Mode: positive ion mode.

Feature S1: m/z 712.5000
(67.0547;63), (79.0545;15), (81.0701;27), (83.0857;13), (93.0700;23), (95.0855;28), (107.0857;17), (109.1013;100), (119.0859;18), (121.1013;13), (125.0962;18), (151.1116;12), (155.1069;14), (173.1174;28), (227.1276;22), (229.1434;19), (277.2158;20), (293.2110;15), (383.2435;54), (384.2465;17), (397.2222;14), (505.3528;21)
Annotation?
Ion formula probably C39H70NO10+. This ion alone may not settle the call. RT = 336 s.
Assigned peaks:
  m/z 67.0547 C5H7+
  m/z 79.0545 C6H7+
  m/z 81.0701 C6H9+
  m/z 83.0857 C6H11+
  m/z 93.0700 C7H9+
  m/z 95.0855 C7H11+
  m/z 107.0857 C8H11+
  m/z 109.1013 C8H13+
  m/z 119.0859 C9H11+
  m/z 121.1013 C9H13+
  m/z 125.0962 C8H13O+
  m/z 151.1116 C10H15O+
  m/z 155.1069 C9H15O2+
  m/z 173.1174 C9H17O3+
  m/z 227.1276 C12H19O4+
  m/z 229.1434 C12H21O4+
  m/z 277.2158 C18H29O2+
  m/z 293.2110 C18H29O3+
  m/z 383.2435 C21H35O6+
  m/z 397.2222 C21H33O7+
  m/z 505.3528 C30H49O6+

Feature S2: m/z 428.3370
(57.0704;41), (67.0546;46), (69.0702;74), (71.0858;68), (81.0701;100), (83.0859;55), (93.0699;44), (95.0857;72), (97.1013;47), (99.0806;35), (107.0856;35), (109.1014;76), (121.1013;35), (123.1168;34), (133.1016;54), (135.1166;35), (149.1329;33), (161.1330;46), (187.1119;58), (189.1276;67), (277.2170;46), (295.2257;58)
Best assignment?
Ion formula probably C24H46NO5+. RT = 337 s.
Assigned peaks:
  m/z 57.0704 C4H9+
  m/z 67.0546 C5H7+
  m/z 69.0702 C5H9+
  m/z 71.0858 C5H11+
  m/z 81.0701 C6H9+
  m/z 83.0859 C6H11+
  m/z 93.0699 C7H9+
  m/z 95.0857 C7H11+
  m/z 97.1013 C7H13+
  m/z 99.0806 C6H11O+
  m/z 107.0856 C8H11+
  m/z 109.1014 C8H13+
  m/z 121.1013 C9H13+
  m/z 123.1168 C9H15+
  m/z 133.1016 C10H13+
  m/z 135.1166 C10H15+
  m/z 149.1329 C11H17+
  m/z 161.1330 C12H17+
  m/z 187.1119 C13H15O+
  m/z 189.1276 C13H17O+
  m/z 295.2257 C18H31O3+

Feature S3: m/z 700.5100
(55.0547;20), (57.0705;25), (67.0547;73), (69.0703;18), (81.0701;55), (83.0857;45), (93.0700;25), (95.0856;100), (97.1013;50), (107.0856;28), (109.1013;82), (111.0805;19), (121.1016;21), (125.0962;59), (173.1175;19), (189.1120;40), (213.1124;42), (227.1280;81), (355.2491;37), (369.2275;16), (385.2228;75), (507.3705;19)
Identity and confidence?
Fragments with one fitting formula: 121.1016 C9H13+, 109.1013 C8H13+, 107.0856 C8H11+, 97.1013 C7H13+, 95.0856 C7H11+, 93.0700 C7H9+, 83.0857 C6H11+, 81.0701 C6H9+, 69.0703 C5H9+, 67.0547 C5H7+, 57.0705 C4H9+, 55.0547 C4H7+. RT = 337 s

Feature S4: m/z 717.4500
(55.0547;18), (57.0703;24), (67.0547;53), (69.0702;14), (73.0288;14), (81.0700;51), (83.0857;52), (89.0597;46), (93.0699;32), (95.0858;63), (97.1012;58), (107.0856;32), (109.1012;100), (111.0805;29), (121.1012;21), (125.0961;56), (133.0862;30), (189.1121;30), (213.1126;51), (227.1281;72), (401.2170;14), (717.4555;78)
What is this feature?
Fragments with one fitting formula: 121.1012 C9H13+, 109.1012 C8H13+, 107.0856 C8H11+, 97.1012 C7H13+, 95.0858 C7H11+, 93.0699 C7H9+, 89.0597 C4H9O2+, 83.0857 C6H11+, 81.0700 C6H9+, 73.0288 C3H5O2+, 69.0702 C5H9+, 67.0547 C5H7+, 57.0703 C4H9+, 55.0547 C4H7+. Often a marker: 89.0597 (polyethylene glycol unit); isomers are possible. RT = 337 s

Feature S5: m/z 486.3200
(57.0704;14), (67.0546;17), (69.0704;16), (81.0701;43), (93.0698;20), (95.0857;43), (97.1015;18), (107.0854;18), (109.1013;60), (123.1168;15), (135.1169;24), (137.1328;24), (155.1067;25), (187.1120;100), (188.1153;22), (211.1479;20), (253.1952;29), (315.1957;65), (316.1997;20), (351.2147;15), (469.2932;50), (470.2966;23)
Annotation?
Tentative formulas, best first: C29H44NO5+, score 0.59. The first would be C29H40O5 as [M+NH4]+. If C29H44NO5+: fragment formulas: 469.2932 C29H41O5+, 315.1957 C20H27O3+, 253.1952 C19H25+, 211.1479 C16H19+, 187.1120 C13H15O+, 155.1067 C9H15O2+, 137.1328 C10H17+, 135.1169 C10H15+, 123.1168 C9H15+, 109.1013 C8H13+, 107.0854 C8H11+, 97.1015 C7H13+, 95.0857 C7H11+, 93.0698 C7H9+, 81.0701 C6H9+, 69.0704 C5H9+, 67.0546 C5H7+, 57.0704 C4H9+. Neutral losses: NH3 to 469.2932. RT = 337 s

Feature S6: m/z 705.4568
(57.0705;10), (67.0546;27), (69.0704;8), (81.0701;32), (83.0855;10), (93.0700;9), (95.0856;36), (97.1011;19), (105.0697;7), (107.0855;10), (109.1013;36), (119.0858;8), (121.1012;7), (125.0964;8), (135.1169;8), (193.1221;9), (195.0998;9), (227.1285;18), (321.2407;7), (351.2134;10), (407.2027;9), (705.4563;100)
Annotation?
Tentative formulas, best first: C38H66NaO10+, score 0.09. Fragments with one fitting formula: 135.1169 C10H15+, 121.1012 C9H13+, 119.0858 C9H11+, 109.1013 C8H13+, 107.0855 C8H11+, 105.0697 C8H9+, 97.1011 C7H13+, 95.0856 C7H11+, 93.0700 C7H9+, 83.0855 C6H11+, 81.0701 C6H9+, 69.0704 C5H9+, 67.0546 C5H7+, 57.0705 C4H9+. RT = 338 s

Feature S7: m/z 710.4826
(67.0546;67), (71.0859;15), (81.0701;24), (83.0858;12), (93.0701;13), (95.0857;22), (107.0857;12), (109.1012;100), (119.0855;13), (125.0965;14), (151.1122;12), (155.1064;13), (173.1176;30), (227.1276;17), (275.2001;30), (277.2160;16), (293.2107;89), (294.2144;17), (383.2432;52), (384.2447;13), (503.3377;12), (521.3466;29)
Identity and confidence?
Ion formula probably C39H68NO10+. RT = 338 s.
Assigned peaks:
  m/z 67.0546 C5H7+
  m/z 71.0859 C5H11+
  m/z 81.0701 C6H9+
  m/z 83.0858 C6H11+
  m/z 93.0701 C7H9+
  m/z 95.0857 C7H11+
  m/z 107.0857 C8H11+
  m/z 109.1012 C8H13+
  m/z 119.0855 C9H11+
  m/z 125.0965 C8H13O+
  m/z 151.1122 C10H15O+
  m/z 155.1064 C9H15O2+
  m/z 173.1176 C9H17O3+
  m/z 227.1276 C12H19O4+
  m/z 275.2001 C18H27O2+
  m/z 277.2160 C18H29O2+
  m/z 293.2107 C18H29O3+
  m/z 383.2432 C21H35O6+
  m/z 503.3377 C30H47O6+
  m/z 521.3466 C30H49O7+

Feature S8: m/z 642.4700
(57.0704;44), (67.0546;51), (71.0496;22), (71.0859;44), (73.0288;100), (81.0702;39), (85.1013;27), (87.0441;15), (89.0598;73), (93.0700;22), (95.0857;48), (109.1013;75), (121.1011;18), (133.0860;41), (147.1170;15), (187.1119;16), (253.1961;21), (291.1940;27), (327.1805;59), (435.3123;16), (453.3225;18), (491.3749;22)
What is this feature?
Fragments with one fitting formula: 147.1170 C11H15+, 121.1011 C9H13+, 109.1013 C8H13+, 95.0857 C7H11+, 93.0700 C7H9+, 89.0598 C4H9O2+, 87.0441 C4H7O2+, 85.1013 C6H13+, 81.0702 C6H9+, 73.0288 C3H5O2+, 71.0859 C5H11+, 71.0496 C4H7O+, 67.0546 C5H7+, 57.0704 C4H9+. Often a marker: 89.0598 (polyethylene glycol unit); isomers are possible. RT = 338 s

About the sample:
MS platform: Q Exactive
Preparation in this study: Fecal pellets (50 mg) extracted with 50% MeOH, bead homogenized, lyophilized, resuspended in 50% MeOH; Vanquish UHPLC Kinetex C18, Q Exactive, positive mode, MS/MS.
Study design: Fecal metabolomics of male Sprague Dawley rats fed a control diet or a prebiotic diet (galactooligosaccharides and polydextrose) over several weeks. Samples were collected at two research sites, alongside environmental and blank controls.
Run type: medium control
Material: bedding
Data set: ONR RatStudy
Accession: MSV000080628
